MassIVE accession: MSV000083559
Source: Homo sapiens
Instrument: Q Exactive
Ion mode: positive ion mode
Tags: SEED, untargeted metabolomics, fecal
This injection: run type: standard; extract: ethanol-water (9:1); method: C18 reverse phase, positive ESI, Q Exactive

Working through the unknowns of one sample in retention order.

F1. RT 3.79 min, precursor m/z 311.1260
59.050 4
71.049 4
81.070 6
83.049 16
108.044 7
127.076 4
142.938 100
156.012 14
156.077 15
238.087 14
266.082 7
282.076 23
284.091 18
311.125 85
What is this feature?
Tentative composition C19H19O4+. This spectrum alone may not be enough to confirm it.

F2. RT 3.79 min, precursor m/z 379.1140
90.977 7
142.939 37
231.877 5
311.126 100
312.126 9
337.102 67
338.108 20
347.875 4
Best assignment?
Ion formula C20H20NaO6+; adduct and structure open. This scan alone may not settle the call.

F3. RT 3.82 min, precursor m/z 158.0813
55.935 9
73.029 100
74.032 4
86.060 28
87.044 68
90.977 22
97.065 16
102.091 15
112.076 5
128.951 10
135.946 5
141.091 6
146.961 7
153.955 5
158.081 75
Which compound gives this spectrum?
Tentative composition C7H12NO3+.
Fragment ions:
158.081 precursor
112.076 C6H10NO+ loss of CH2O2
102.091 C5H12NO+ loss of C2O2
97.065 C6H9O+ loss of CH3NO2
87.044 C4H7O2+ loss of C3H5NO
86.060 C4H8NO+ loss of C3H4O2
73.029 C3H5O2+ loss of C4H7NO

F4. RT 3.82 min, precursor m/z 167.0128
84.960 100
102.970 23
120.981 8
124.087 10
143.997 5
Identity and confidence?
Reads as inorganic or metal-containing ion.

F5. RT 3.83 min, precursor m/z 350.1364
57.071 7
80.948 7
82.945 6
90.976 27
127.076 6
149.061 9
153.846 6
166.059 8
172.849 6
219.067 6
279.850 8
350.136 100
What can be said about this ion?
Tentative composition C19H21NNaO4+. This scan alone may not settle the call.

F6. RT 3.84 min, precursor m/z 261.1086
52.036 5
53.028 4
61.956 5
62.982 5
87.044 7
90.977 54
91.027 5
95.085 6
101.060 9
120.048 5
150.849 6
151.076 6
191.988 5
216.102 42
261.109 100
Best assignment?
Tentative composition C13H18NaO4+. This ion alone may not settle the call.

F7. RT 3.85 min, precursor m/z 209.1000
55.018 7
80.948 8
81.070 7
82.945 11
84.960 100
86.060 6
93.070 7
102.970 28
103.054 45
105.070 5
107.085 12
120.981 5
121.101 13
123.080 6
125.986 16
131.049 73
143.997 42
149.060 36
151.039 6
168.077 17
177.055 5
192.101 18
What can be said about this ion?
By mass alone: 121.101 C9H13+, 107.085 C8H11+, 105.070 C8H9+, 103.054 C8H7+, 93.070 C7H9+, 86.060 C4H8NO+, 81.070 C6H9+, 55.018 C3H3O+. Formula: undetermined. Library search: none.

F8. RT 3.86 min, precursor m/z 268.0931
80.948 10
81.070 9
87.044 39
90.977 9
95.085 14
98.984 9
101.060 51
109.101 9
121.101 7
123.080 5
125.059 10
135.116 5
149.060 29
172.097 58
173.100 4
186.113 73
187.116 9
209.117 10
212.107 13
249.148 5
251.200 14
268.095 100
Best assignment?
By mass alone: 121.101 C9H13+, 109.101 C8H13+, 95.085 C7H11+, 87.044 C4H7O2+, 81.070 C6H9+. Formula: undetermined. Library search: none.
